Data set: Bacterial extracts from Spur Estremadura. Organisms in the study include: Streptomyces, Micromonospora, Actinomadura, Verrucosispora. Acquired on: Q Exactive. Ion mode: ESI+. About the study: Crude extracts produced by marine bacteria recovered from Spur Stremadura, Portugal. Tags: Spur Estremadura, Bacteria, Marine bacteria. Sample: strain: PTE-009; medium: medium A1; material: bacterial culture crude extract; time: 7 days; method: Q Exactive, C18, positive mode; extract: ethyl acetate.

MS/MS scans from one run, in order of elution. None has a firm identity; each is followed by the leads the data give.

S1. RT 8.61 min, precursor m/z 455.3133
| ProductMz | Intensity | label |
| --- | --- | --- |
| 455.313 | 100 | precursor |
| 341.243 | 66 | C21H34NaO2+ |
| 201.123 | 46 | C12H18NaO+ |
| 165.102 | 15 |  |
| 183.113 | 6 |  |
| 84.081 | 5 |  |
| 123.117 | 5 | C9H15+ |
| 100.040 | 5 |  |
| 154.086 | 3 |  |
| 81.071 | 2 |  |
| 315.158 | 2 |  |
| 329.173 | 2 |  |
| 138.091 | 2 |  |
Which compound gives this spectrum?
C27H44NaO4+; most likely C27H44O4 as [M+Na]+. No structure assigned. Another ion of the same compound would help confirm this.

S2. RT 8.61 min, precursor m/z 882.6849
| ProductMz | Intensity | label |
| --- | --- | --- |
| 85.102 | 100 | C6H13+ |
| 149.023 | 73 | C8H5O3+ |
| 283.263 | 44 | C18H35O2+ |
| 433.331 | 14 | C27H45O4+ |
| 127.148 | 13 | C9H19+ |
| 141.163 | 11 | C10H21+ |
| 363.224 | 9 |  |
| 99.117 | 8 | C7H15+ |
| 100.076 | 8 | C5H10NO+ |
| 293.174 | 6 | C17H25O4+ |
| 275.164 | 5 | C17H23O3+ |
| 89.060 | 4 |  |
| 167.034 | 4 |  |
| 289.179 | 4 |  |
| 364.227 | 3 |  |
Which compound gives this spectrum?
C54H92NO8+; most likely C27H44O4 as [2M+NH4]+. No structure assigned. Another ion of the same compound would help confirm this.

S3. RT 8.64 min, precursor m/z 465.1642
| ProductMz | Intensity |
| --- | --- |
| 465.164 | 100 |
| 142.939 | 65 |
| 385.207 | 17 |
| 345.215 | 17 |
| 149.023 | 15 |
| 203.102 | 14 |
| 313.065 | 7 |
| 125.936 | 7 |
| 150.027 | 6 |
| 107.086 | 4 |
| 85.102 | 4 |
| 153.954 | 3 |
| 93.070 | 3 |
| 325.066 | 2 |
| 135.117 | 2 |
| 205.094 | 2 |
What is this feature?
Losses from the precursor: SO3 to 385.207. By mass alone: 85.102 C6H13+.

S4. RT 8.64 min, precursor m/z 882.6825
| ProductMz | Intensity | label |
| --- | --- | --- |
| 85.102 | 100 | C6H13+ |
| 149.023 | 73 | C8H5O3+ |
| 283.263 | 44 | C18H35O2+ |
| 433.330 | 12 | C27H45O4+ |
| 363.226 | 11 |  |
| 127.148 | 11 | C9H19+ |
| 141.164 | 8 | C10H21+ |
| 100.076 | 7 | C5H10NO+ |
| 99.117 | 7 | C7H15+ |
| 275.164 | 6 | C17H23O3+ |
| 364.231 | 5 |  |
| 293.175 | 5 | C17H25O4+ |
| 89.060 | 4 |  |
| 167.034 | 4 | C8H7O4+ |
| 307.191 | 4 |  |
| 289.180 | 3 |  |
Annotation?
C54H92NO8+; most likely C27H44O4 as [2M+NH4]+. No structure assigned. Another ion of the same compound would help confirm this.

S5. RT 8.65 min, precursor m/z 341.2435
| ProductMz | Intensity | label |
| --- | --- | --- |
| 201.123 | 100 | C9H17N2O3+ |
| 165.102 | 35 | C9H13N2O+ |
| 100.040 | 20 | C4H6NO2+ |
| 84.081 | 17 | C5H10N+ |
| 123.117 | 15 | C9H15+ |
| 154.086 | 15 | C8H12NO2+ |
| 341.243 | 14 | precursor |
| 183.113 | 12 | C9H15N2O2+ |
| 81.070 | 11 | C6H9+ |
| 138.091 | 7 | C8H12NO+ |
| 137.107 | 7 | C8H13N2+ |
| 112.040 | 5 | C5H6NO2+ |
| 122.096 | 4 |  |
Annotation?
C18H33N2O4+; most likely C18H32N2O4 as [M+H]+. No structure assigned.

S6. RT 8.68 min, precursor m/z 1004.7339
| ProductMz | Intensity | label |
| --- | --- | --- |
| 259.242 | 100 | C19H31+ |
| 173.132 | 79 | C13H17+ |
| 135.117 | 35 | C10H15+ |
| 177.164 | 29 | C13H21+ |
| 257.226 | 17 | C19H29+ |
| 189.164 | 13 | C14H21+ |
| 255.210 | 13 | C19H27+ |
| 281.247 | 10 | C18H33O2+ |
| 683.465 | 8 | C45H63O5+ |
| 125.133 | 8 | C9H17+ |
| 401.269 | 8 | C25H37O4+ |
| 149.133 | 8 | C11H17+ |
| 687.495 | 6 | C45H67O5+ |
| 185.133 | 6 | C14H17+ |
| 131.086 | 6 | C10H11+ |
| 133.101 | 6 | C10H13+ |
| 363.224 | 6 |  |
| 163.147 | 5 | C12H19+ |
| 109.101 | 5 | C8H13+ |
| 203.180 | 5 | C15H23+ |
| 111.117 | 4 | C8H15+ |
| 123.117 | 4 |  |
| 175.148 | 4 |  |
| 83.086 | 4 |  |
| 95.086 | 4 |  |
| 107.086 | 3 |  |
| 121.102 | 3 |  |
Identity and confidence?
Tentative composition C65H98NO7+.

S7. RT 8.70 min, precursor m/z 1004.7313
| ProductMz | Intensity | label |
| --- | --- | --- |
| 259.242 | 100 | C19H31+ |
| 173.132 | 84 | C13H17+ |
| 135.117 | 33 | C10H15+ |
| 177.164 | 27 | C13H21+ |
| 257.226 | 18 | C19H29+ |
| 255.211 | 15 | C19H27+ |
| 189.164 | 12 | C14H21+ |
| 281.248 | 11 | C18H33O2+ |
| 401.269 | 11 | C25H37O4+ |
| 125.133 | 10 | C9H17+ |
| 363.226 | 8 |  |
| 185.132 | 8 | C14H17+ |
| 133.101 | 8 | C10H13+ |
| 149.132 | 7 | C11H17+ |
| 683.468 | 7 | C45H63O5+ |
| 131.085 | 7 | C10H11+ |
| 687.499 | 7 | C45H67O5+ |
| 109.102 | 6 | C8H13+ |
| 163.148 | 4 | C12H19+ |
| 175.149 | 4 | C13H19+ |
| 111.117 | 4 | C8H15+ |
| 203.180 | 4 |  |
| 95.086 | 4 |  |
| 81.070 | 3 |  |
| 147.117 | 3 |  |
Which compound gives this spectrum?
Tentative composition C65H98NO7+.

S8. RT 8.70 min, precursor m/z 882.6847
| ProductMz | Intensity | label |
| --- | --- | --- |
| 85.102 | 100 | C6H13+ |
| 149.023 | 76 | C8H5O3+ |
| 283.263 | 62 | C18H35O2+ |
| 363.225 | 22 |  |
| 433.329 | 12 | C27H45O4+ |
| 141.164 | 9 | C10H21+ |
| 127.149 | 8 | C9H19+ |
| 99.117 | 8 | C7H15+ |
| 364.227 | 7 |  |
| 100.076 | 6 | C5H10NO+ |
| 293.174 | 5 | C17H25O4+ |
| 289.180 | 5 | C18H25O3+ |
| 89.060 | 5 |  |
| 167.034 | 4 | C8H7O4+ |
| 275.162 | 4 |  |
| 365.231 | 3 |  |
| 341.245 | 3 |  |
What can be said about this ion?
Tentative composition C54H92NO8+. Another ion of the same compound would help confirm this.

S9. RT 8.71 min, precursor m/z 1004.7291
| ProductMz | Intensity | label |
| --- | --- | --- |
| 259.242 | 100 | C19H31+ |
| 173.133 | 83 | C13H17+ |
| 135.117 | 34 | C10H15+ |
| 177.164 | 30 | C13H21+ |
| 281.248 | 15 | C18H33O2+ |
| 257.226 | 15 | C19H29+ |
| 255.211 | 12 | C19H27+ |
| 363.225 | 11 |  |
| 125.133 | 10 | C9H17+ |
| 189.164 | 10 | C14H21+ |
| 683.467 | 8 | C45H63O5+ |
| 401.268 | 7 | C25H37O4+ |
| 133.101 | 7 | C10H13+ |
| 149.133 | 6 | C11H17+ |
| 163.148 | 6 | C12H19+ |
| 185.133 | 6 | C14H17+ |
| 687.501 | 6 | C45H67O5+ |
| 175.148 | 5 | C13H19+ |
| 131.085 | 5 | C10H11+ |
| 123.117 | 5 | C9H15+ |
| 109.101 | 5 | C8H13+ |
| 111.117 | 4 |  |
| 203.180 | 3 |  |
| 147.117 | 3 |  |
| 83.086 | 3 |  |
What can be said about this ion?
Tentative composition C65H98NO7+.

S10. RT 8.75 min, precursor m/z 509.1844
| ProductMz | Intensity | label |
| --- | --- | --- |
| 81.070 | 100 | C6H9+ |
| 95.086 | 22 | C7H11+ |
| 137.132 | 19 | C10H17+ |
| 293.102 | 12 |  |
| 385.058 | 9 |  |
| 373.059 | 8 | C18H13O9+ |
| 79.055 | 7 | C6H7+ |
| 305.101 | 6 |  |
| 275.090 | 6 |  |
| 292.094 | 5 |  |
| 233.044 | 4 |  |
| 263.092 | 4 |  |
| 287.092 | 4 |  |
| 221.044 | 3 |  |
What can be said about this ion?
Tentative composition C26H30NaO9+. Another ion of the same compound would help confirm this.

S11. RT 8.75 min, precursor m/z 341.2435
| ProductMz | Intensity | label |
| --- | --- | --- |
| 201.123 | 100 | C9H17N2O3+ |
| 165.102 | 37 | C9H13N2O+ |
| 100.040 | 22 | C4H6NO2+ |
| 84.081 | 18 | C5H10N+ |
| 341.243 | 15 | precursor |
| 123.117 | 14 | C9H15+ |
| 154.086 | 14 | C8H12NO2+ |
| 81.070 | 12 | C6H9+ |
| 183.113 | 11 | C9H15N2O2+ |
| 138.091 | 8 | C8H12NO+ |
| 137.107 | 7 | C8H13N2+ |
| 112.040 | 5 | C5H6NO2+ |
| 122.096 | 4 |  |
Annotation?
C18H33N2O4+; most likely C18H32N2O4 as [M+H]+. No structure assigned.

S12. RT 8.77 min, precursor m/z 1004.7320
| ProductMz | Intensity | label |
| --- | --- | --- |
| 259.242 | 100 | C19H31+ |
| 173.132 | 82 | C13H17+ |
| 135.117 | 30 | C10H15+ |
| 177.164 | 25 | C13H21+ |
| 281.247 | 18 | C18H33O2+ |
| 257.226 | 14 | C19H29+ |
| 363.225 | 14 |  |
| 255.210 | 13 | C19H27+ |
| 189.164 | 10 | C14H21+ |
| 125.133 | 8 | C9H17+ |
| 683.468 | 8 | C45H63O5+ |
| 401.268 | 8 | C25H37O4+ |
| 149.133 | 8 | C11H17+ |
| 687.495 | 7 | C45H67O5+ |
| 133.101 | 7 | C10H13+ |
| 131.086 | 6 | C10H11+ |
| 185.133 | 6 | C14H17+ |
| 83.086 | 5 | C6H11+ |
| 109.102 | 5 | C8H13+ |
| 175.148 | 5 | C13H19+ |
| 163.148 | 5 | C12H19+ |
| 111.117 | 4 | C8H15+ |
| 123.117 | 4 |  |
Best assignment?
Tentative composition C65H98NO7+.

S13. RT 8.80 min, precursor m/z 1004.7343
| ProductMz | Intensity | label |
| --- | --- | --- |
| 259.242 | 100 | C19H31+ |
| 173.132 | 84 | C13H17+ |
| 135.117 | 34 | C10H15+ |
| 177.164 | 24 | C13H21+ |
| 281.247 | 17 | C18H33O2+ |
| 255.210 | 17 | C19H27+ |
| 257.226 | 17 | C19H29+ |
| 189.164 | 11 | C14H21+ |
| 363.226 | 9 |  |
| 133.101 | 9 | C10H13+ |
| 125.133 | 9 | C9H17+ |
| 683.465 | 8 | C45H63O5+ |
| 401.269 | 7 | C25H37O4+ |
| 687.496 | 7 | C45H67O5+ |
| 185.133 | 7 | C14H17+ |
| 109.102 | 6 | C8H13+ |
| 149.133 | 6 | C11H17+ |
| 131.086 | 5 | C10H11+ |
| 175.149 | 5 | C13H19+ |
| 163.149 | 4 | C12H19+ |
| 203.180 | 4 | C15H23+ |
| 111.117 | 4 | C8H15+ |
| 83.086 | 4 |  |
| 147.117 | 4 |  |
| 95.086 | 4 |  |
| 121.102 | 3 |  |
| 123.118 | 3 |  |
| 81.070 | 3 |  |
What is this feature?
Tentative composition C65H98NO7+.

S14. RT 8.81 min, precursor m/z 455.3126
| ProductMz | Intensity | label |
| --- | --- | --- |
| 341.243 | 100 | C21H34NaO2+ |
| 455.313 | 85 | precursor |
| 201.123 | 62 | C12H18NaO+ |
| 293.076 | 42 |  |
| 165.102 | 18 |  |
| 183.113 | 10 |  |
| 373.032 | 8 |  |
| 154.086 | 7 |  |
| 84.081 | 6 |  |
| 123.117 | 5 | C9H15+ |
| 100.040 | 4 |  |
| 81.070 | 4 |  |
Annotation?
C27H44NaO4+; most likely C27H44O4 as [M+Na]+. No structure assigned. Another ion of the same compound would help confirm this.

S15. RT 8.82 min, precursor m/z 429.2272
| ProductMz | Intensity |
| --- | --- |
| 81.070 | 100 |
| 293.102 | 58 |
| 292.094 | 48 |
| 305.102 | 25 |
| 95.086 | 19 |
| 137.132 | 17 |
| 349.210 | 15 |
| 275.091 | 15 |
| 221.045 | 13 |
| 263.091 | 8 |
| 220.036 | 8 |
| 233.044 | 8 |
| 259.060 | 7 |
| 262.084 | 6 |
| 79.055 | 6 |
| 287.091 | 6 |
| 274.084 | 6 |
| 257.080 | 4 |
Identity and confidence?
Ranked ion formulas (unconfirmed): C25H33O6+ (95% of fragment height). Assuming C25H33O6+: assigned ions: 305.102 C16H17O6+, 293.102 C15H17O6+, 287.091 C16H15O5+, 275.091 C15H15O5+, 263.091 C14H15O5+, 259.060 C14H11O5+, 233.044 C12H9O5+, 221.045 C11H9O5+, 137.132 C10H17+, 95.086 C7H11+, 81.070 C6H9+, 79.055 C6H7+.

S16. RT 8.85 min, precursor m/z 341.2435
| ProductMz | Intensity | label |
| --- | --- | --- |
| 201.123 | 100 | C9H17N2O3+ |
| 165.102 | 35 | C9H13N2O+ |
| 100.040 | 21 | C4H6NO2+ |
| 84.081 | 17 | C5H10N+ |
| 341.241 | 16 | precursor |
| 154.086 | 15 | C8H12NO2+ |
| 81.070 | 12 | C6H9+ |
| 123.117 | 12 | C9H15+ |
| 183.113 | 11 | C9H15N2O2+ |
| 138.091 | 8 | C8H12NO+ |
| 137.107 | 6 | C8H13N2+ |
| 112.039 | 5 | C5H6NO2+ |
| 122.096 | 4 |  |
Which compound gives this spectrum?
C18H33N2O4+; most likely C18H32N2O4 as [M+H]+. No structure assigned.
